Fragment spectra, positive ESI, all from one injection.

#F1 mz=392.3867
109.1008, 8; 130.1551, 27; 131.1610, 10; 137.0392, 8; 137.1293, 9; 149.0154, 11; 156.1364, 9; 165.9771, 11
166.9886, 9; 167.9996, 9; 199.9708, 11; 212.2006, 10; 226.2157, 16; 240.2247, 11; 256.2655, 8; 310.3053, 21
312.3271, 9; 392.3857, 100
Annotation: Best ion formula, uncertain: C26H50NO+. This scan alone may not settle the call. Retention time: 9.0 min.

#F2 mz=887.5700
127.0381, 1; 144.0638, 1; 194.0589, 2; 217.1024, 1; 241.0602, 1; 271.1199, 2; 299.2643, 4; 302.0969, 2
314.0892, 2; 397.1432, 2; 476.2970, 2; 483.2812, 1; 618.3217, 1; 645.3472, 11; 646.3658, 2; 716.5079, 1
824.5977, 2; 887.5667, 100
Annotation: Best ion formula, uncertain: C55H75N4O6+. Likely class: Tetrapyrroles and derivatives. This scan alone may not settle the call. Confidence 0.76. Retention time: 8.9 min.
Fragment ions: 127.0381: C6H7O3+ | 217.1024: C17H13+ | 241.0602: C13H9N2O3+ | 302.0969: C23H12N+ | 314.0892: C16H14N2O5+• | 476.2970: C34H38NO+ | 483.2812: C35H35N2+ | 618.3217: C40H44NO5+ | 645.3472: C40H45N4O4+ | 646.3658: C41H48N3O4+ | 716.5079: C49H66NO3+ | 887.5667: C55H75N4O6+ precursor
Chance of each structure for C55H74N4O6 [M+H]+: Bacteriochlorophyll B, CC=C1c2cc3[nH]c4c(c3C)C(=O)C(C(=O)OC)c4c3nc(cc4[nH]c(cc(n2)C1C)c(C(C)=O)c4C)C(C)C3CCC(=O)OCC=C(C)CCCC(C)CCCC(C)CCCC(C)C (14%) | C=Cc1c(=CO)c2cc3nc(c4c5nc(cc6[nH]c(cc1[nH]2)c(C)c6CC)=C(C)C5=C(O)C4C(=O)OC)C(CCC(=O)OCC=C(C)CCCC(C)CCCC(C)CCCC(C)C)C3C (3%) | C=CC1=C(C)c2cc3[nH]c(c4c5[nH]c(cc6nc(cc1n2)C(CO)=C6CC)c(C)c5C(O)=C4C(=O)OC)C(CCC(=O)OCC=C(C)CCCC(C)CCCC(C)CCCC(C)C)C3C (3%) | C=Cc1c(C)c2cc3nc(c4c5[nH]c(cc6nc(cc1[nH]2)C(CO)=C6CC)c(C)c5C(O)=C4C(=O)OC)C(CCC(=O)OCC=C(C)CCCC(C)CCCC(C)CCCC(C)C)C3C (3%) | not listed (77%)

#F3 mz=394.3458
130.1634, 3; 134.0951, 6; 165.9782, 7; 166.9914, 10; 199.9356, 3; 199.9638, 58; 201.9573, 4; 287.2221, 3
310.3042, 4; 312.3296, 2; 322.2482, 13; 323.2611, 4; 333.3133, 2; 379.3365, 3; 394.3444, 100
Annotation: Best ion formula, uncertain: C28H44N+. This scan alone may not settle the call. Retention time: 9.1 min.

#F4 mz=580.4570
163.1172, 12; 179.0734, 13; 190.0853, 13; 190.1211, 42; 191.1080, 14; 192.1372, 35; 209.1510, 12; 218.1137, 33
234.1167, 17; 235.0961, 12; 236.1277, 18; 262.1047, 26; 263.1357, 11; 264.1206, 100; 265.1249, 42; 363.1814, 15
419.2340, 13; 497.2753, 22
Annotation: Best ion formula, uncertain: C34H62NO6+. This ion alone may not settle the call. Retention time: 8.9 min.

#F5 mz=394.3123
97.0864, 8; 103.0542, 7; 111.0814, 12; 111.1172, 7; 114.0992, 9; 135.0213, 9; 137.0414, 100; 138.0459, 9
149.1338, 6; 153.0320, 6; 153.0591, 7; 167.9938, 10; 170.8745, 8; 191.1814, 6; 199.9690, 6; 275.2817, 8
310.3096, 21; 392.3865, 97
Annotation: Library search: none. No formula scored well. Small ions: 149.1338 C11H17+, 111.1172 C8H15+, 111.0814 C7H11O+, 103.0542 C8H7+. Retention time: 8.9 min.

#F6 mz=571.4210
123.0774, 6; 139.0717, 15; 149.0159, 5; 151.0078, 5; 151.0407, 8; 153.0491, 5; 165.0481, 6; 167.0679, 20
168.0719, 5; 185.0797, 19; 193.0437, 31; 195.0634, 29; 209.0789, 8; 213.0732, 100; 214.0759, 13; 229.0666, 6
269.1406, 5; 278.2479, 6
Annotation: Best ion formula, uncertain: C32H59O8+. This ion alone may not settle the call. Some main peaks are unassigned, so the spectrum may be mixed. Retention time: 8.7 min.

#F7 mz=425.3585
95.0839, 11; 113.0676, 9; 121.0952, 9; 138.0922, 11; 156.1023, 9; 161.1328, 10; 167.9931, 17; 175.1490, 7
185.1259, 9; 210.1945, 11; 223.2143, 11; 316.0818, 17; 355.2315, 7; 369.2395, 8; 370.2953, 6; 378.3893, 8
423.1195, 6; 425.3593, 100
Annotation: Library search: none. No formula scored well. Small ions: 161.1328 C12H17+, 138.0922 C8H12NO+. Retention time: 8.7 min.

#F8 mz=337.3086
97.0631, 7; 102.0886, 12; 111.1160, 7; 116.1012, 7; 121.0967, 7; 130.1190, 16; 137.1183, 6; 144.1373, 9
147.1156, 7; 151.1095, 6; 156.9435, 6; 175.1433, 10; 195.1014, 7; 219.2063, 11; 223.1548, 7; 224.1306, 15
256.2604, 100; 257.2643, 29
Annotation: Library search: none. No formula scored well. Small ions: 121.0967 C4H13N2O2+, 111.1160 C8H15+. Retention time: 8.9 min.

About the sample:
Organism: Trachymyrmex septentrionalis fungus garden (with Leucoagaricus fungus)
MS platform: maXis
Extract: dichloromethane-methanol 2:1
Method: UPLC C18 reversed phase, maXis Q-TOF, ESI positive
Material: fungus garden
Setting: North Carolina (colony collection site)
Health: healthy
Latitude and longitude as deposited: 34.41 N, 78.98 W
Study: Fungus-growing T. septentrionalis Gardens Extracts LC-MS/MS
